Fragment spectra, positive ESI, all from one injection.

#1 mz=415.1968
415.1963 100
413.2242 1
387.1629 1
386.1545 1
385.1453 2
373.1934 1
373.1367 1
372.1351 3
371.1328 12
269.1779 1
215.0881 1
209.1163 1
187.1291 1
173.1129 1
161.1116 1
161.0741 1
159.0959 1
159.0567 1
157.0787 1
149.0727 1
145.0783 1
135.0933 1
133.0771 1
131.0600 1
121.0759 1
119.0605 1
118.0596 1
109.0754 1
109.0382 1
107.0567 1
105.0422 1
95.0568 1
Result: By mass alone: 121.0759 C7H9N2+, 119.0605 C7H7N2+. Elutes at 256 s.

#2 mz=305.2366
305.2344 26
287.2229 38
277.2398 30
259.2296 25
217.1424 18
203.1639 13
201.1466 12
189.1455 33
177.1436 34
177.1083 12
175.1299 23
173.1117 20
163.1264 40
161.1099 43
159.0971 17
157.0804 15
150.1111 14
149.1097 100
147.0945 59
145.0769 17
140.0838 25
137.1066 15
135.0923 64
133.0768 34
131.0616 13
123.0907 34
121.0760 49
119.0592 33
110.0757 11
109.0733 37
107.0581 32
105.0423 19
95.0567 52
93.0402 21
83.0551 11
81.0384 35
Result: Neutral losses: CH2O2 to 259.2296. Elutes at 292 s.

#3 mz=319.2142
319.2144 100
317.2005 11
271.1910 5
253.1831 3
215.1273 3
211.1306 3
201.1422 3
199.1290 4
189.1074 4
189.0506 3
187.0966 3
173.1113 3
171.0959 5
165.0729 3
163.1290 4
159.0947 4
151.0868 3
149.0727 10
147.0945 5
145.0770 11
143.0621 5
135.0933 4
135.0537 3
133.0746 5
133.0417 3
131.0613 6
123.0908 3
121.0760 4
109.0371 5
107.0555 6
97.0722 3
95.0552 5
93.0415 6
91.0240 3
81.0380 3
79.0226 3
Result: By mass alone: 151.0868 C8H11N2O+, 121.0760 C7H9N2+. Elutes at 323 s.

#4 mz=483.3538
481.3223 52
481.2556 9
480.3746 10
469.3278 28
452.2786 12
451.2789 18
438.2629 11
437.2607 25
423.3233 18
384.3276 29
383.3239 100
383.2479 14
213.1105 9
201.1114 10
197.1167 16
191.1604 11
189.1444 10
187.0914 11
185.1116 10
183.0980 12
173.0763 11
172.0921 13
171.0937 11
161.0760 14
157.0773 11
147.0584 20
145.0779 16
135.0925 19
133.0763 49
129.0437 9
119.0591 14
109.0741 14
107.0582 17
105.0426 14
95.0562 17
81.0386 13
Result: Unknown. Elutes at 352 s.

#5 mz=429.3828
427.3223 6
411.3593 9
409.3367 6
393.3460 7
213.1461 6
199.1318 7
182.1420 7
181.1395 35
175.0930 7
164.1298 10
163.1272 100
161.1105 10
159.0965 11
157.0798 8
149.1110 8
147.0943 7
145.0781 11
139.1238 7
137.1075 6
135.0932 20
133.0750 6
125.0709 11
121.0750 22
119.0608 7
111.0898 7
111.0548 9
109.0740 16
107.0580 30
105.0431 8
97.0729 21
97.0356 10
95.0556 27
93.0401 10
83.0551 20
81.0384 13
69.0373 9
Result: By mass alone: 137.1075 C8H13N2+, 125.0709 C6H9N2O+, 119.0608 C7H7N2+, 111.0548 C5H7N2O+. Elutes at 376 s.

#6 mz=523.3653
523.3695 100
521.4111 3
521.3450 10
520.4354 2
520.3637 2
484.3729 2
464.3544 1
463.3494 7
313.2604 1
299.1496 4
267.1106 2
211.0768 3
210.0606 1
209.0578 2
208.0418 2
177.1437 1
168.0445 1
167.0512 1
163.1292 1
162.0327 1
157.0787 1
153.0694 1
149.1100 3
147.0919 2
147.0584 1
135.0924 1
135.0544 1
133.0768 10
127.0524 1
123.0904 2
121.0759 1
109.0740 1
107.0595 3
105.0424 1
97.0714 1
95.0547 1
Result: By mass alone: 121.0759 C7H9N2+. Elutes at 381 s.

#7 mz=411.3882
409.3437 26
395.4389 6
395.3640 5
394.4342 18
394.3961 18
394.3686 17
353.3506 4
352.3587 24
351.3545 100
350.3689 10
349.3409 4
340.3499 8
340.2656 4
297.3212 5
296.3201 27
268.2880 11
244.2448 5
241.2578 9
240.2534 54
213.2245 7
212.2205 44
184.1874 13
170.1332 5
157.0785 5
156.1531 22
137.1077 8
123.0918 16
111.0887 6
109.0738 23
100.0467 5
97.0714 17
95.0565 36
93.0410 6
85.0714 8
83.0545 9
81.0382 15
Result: By mass alone: 137.1077 C8H13N2+, 123.0918 C7H11N2+. Elutes at 432 s.

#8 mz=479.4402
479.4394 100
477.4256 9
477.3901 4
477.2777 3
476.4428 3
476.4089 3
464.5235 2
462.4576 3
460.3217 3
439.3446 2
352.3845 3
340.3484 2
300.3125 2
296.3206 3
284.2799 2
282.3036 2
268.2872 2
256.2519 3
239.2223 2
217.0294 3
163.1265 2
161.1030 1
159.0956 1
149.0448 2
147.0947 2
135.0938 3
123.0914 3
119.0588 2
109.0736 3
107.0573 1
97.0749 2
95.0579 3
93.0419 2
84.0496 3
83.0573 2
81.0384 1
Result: By mass alone: 149.0448 C5H9O5+, 123.0914 C7H11N2+. Elutes at 439 s.

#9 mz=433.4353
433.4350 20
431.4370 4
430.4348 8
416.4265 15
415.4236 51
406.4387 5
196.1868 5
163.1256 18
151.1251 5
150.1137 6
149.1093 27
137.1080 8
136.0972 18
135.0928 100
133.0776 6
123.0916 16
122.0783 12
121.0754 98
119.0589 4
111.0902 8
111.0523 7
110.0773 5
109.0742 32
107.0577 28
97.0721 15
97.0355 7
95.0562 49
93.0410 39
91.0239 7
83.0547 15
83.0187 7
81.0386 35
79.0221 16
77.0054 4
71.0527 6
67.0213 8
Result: Neutral losses: H2O to 415.4236. By mass alone: 123.0916 C7H11N2+. Elutes at 449 s.

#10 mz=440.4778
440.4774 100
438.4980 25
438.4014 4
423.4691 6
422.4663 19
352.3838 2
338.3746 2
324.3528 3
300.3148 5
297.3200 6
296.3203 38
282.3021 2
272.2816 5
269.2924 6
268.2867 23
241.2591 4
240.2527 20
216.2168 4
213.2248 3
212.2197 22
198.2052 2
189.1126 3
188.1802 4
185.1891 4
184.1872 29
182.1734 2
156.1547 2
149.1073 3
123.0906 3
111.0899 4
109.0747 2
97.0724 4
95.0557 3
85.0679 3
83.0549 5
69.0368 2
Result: Neutral losses: H2O to 422.4663. By mass alone: 149.1073 C9H13N2+. Elutes at 476 s.

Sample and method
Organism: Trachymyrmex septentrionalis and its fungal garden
Acquired on: impact HD
Run details: extract: dichloromethane:methanol 2:1; material: fungus garden; latitude and longitude as deposited: 34.93 N, 79.36 W
Study: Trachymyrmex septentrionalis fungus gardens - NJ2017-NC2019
